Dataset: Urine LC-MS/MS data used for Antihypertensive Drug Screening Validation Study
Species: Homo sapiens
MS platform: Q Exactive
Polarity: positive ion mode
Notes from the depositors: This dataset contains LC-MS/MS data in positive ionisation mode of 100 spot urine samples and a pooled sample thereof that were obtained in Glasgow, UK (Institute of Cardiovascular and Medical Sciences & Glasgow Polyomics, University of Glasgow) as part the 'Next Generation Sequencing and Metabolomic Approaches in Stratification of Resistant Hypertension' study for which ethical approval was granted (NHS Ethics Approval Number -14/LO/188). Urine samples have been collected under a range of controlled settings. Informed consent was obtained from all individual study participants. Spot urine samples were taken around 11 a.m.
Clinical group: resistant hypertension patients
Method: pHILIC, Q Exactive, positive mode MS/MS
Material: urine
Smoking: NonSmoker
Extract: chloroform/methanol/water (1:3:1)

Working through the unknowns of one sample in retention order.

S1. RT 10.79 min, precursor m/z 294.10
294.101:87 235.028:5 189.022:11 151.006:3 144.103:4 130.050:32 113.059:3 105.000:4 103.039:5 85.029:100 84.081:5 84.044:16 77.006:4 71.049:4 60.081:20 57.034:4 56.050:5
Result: Small ions: 103.039 C4H7O3+, 85.029 C4H5O2+, 84.081 C5H10N+, 84.044 C4H6NO+, 60.081 C3H10N+. Possible markers: 85.029 (the acylcarnitine marker), 84.044 (glutamate or glutamine fragment). Formula: undetermined. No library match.

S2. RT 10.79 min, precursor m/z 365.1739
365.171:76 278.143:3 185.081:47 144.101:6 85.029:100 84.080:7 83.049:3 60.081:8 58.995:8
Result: Small ions: 85.029 C4H5O2+, 60.081 C3H10N+. Possible markers: 85.029 (the acylcarnitine marker). Formula: undetermined. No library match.

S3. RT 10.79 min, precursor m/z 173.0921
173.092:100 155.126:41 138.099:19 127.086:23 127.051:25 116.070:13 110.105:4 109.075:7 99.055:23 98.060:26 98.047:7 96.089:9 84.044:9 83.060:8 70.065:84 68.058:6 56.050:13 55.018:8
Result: Small ions: 127.051 C5H7N2O2+, 99.055 C4H7N2O+, 98.060 C5H8NO+, 84.044 C4H6NO+, 83.060 C4H7N2+, 70.065 C4H8N+, 56.050 C3H6N+, 55.018 C3H3O+. Possible markers: 70.065 (proline immonium). Formula: undetermined. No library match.

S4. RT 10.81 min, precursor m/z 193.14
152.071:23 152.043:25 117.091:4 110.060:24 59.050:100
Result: Formula: undetermined. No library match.

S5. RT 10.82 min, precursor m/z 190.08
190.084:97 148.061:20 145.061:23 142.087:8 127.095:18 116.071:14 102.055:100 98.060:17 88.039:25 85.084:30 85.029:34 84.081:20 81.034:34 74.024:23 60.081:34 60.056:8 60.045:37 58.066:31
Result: Small ions: 102.055 C4H8NO2+, 60.045 C2H6NO+. Formula: undetermined. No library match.

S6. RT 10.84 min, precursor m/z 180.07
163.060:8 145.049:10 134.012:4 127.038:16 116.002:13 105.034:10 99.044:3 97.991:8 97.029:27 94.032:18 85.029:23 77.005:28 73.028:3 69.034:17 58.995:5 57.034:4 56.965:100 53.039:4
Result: Probably not a sample metabolite as such: calcium adduct ion, CaC8H14NO+. (p = 0.58)

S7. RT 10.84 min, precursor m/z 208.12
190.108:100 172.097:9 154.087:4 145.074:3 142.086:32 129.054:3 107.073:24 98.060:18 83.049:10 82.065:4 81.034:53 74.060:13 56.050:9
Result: Small ions: 142.086 C7H12NO2+, 74.060 C3H8NO+, 56.050 C3H6N+. Formula: undetermined. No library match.

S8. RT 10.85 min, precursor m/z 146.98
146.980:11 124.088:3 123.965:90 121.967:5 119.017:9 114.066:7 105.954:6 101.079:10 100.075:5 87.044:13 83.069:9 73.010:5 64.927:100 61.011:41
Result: Likely inorganic or metal-containing ion. (p = 0.80)

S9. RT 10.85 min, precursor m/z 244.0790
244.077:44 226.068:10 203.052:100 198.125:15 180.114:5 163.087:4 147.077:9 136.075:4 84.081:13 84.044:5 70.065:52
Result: Small ions: 84.081 C5H10N+, 84.044 C4H6NO+, 70.065 C4H8N+. Possible markers: 70.065 (proline immonium). Formula: undetermined. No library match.

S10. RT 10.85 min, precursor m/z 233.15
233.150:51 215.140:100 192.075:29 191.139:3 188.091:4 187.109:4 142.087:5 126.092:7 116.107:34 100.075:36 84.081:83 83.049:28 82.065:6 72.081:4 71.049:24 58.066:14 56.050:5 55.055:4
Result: Small ions: 142.087 C7H12NO2+, 126.092 C7H12NO+, 116.107 C6H14NO+, 100.075 C5H10NO+, 84.081 C5H10N+, 83.049 C5H7O+, 82.065 C5H8N+, 71.049 C4H7O+, 58.066 C3H8N+, 56.050 C3H6N+. Possible markers: 84.081 (lysine or pipecolate immonium). Formula: undetermined. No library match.

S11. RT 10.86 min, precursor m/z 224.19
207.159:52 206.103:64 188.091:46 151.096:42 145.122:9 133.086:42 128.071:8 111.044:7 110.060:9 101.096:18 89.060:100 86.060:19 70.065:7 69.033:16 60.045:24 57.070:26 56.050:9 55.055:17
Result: Formula: undetermined. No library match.

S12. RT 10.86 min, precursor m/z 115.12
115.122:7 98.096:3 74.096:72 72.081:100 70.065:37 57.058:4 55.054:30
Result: Formula: undetermined. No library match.

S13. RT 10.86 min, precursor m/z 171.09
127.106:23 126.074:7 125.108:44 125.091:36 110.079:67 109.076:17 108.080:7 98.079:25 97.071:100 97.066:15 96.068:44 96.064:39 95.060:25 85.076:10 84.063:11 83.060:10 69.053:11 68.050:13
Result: Small ions: 109.076 C6H9N2+, 95.060 C5H7N2+, 68.050 C4H6N+. Formula: undetermined. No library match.

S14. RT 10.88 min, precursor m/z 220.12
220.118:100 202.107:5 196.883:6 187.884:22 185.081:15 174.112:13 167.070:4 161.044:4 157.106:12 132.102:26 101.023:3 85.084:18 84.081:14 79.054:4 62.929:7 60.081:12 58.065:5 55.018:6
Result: Small ions: 132.102 C6H14NO2+, 84.081 C5H10N+, 60.081 C3H10N+, 58.065 C3H8N+, 55.018 C3H3O+. Possible markers: 84.081 (lysine or pipecolate immonium). Formula: undetermined. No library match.

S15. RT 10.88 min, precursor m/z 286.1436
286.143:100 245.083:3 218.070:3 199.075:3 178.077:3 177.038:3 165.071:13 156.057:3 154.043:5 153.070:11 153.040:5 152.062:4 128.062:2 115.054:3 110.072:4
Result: Small ions: 153.070 C12H9+, 115.054 C9H7+, 110.072 C5H8N3+. Possible markers: 110.072 (histidine immonium). Formula: undetermined. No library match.

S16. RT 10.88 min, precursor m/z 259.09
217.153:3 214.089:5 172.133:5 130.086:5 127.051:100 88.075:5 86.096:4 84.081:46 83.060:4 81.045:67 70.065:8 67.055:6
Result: Small ions: 81.045 C4H5N2+, 70.065 C4H8N+, 67.055 C5H7+. Formula: undetermined. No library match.

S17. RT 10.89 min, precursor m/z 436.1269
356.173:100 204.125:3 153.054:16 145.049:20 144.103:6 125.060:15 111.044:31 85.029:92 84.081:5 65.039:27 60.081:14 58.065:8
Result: Small ions: 125.060 C7H9O2+, 111.044 C6H7O2+, 85.029 C4H5O2+, 84.081 C5H10N+, 65.039 C5H5+, 60.081 C3H10N+, 58.065 C3H8N+. Possible markers: 85.029 (the acylcarnitine marker). Formula: undetermined. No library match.

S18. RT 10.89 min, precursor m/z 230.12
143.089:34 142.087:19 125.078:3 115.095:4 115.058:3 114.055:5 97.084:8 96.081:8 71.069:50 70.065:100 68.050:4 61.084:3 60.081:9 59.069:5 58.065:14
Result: Small ions: 142.087 C7H12NO2+, 114.055 C5H8NO2+, 96.081 C6H10N+, 70.065 C4H8N+, 60.081 C3H10N+, 58.065 C3H8N+. Possible markers: 70.065 (proline immonium). Formula: undetermined. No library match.

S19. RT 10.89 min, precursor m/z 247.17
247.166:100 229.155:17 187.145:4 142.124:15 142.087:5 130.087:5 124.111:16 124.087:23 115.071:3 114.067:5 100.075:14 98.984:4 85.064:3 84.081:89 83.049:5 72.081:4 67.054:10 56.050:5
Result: Small ions: 84.081 C5H10N+, 83.049 C5H7O+, 67.054 C5H7+, 56.050 C3H6N+. Possible markers: 84.081 (lysine or pipecolate immonium). Formula: undetermined. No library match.

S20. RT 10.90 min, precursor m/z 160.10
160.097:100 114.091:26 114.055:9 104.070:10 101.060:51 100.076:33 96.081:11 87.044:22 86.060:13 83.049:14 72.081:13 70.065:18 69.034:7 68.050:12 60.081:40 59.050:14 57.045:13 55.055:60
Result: Formula: undetermined. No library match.

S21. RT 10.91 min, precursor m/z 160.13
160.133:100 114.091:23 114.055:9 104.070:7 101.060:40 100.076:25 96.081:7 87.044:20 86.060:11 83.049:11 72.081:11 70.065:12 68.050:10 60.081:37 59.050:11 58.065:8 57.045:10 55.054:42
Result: Small ions: 114.091 C6H12NO+, 100.076 C5H10NO+, 86.060 C4H8NO+. Formula: undetermined. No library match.

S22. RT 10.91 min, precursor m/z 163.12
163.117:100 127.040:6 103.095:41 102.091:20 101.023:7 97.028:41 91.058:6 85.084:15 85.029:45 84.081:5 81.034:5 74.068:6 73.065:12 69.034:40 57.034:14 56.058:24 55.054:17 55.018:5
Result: Small ions: 102.091 C5H12NO+, 84.081 C5H10N+, 55.054 C4H7+. Formula: undetermined. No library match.

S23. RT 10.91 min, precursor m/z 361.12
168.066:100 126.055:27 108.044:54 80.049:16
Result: Small ions: 168.066 C8H10NO3+, 126.055 C6H8NO2+, 108.044 C6H6NO+, 80.049 C5H6N+. Formula: undetermined. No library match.

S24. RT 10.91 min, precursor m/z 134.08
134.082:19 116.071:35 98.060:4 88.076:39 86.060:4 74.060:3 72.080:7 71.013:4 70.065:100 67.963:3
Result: Small ions: 116.071 C5H10NO2+, 88.076 C4H10NO+, 72.080 C4H10N+, 70.065 C4H8N+. Possible markers: 70.065 (proline immonium). Formula: undetermined. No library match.

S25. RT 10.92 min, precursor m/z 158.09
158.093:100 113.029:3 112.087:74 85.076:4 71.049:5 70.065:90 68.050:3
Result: Formula: undetermined. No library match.
